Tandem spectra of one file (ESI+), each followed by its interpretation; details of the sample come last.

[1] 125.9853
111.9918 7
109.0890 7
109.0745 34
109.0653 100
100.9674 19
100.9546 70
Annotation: Reads as inorganic or metal-containing ion. A better scan would help confirm this. Confidence 0.64. Retention time: 64 s.

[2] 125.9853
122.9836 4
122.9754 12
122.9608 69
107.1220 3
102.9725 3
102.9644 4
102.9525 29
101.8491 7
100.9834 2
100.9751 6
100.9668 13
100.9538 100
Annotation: Reads as inorganic or metal-containing ion. A better scan would help confirm this. Confidence 0.66. Retention time: 67 s.

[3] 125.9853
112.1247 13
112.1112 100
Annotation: Reads as inorganic or metal-containing ion. A better scan would help confirm this. Confidence 0.72. Retention time: 74 s.

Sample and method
Source given for the study: Environmental
Acquired on: Agilent 6545 LC/Q-TOF
Treatment: spironolactone
Material: ex vivo human gut microbiome community
Title: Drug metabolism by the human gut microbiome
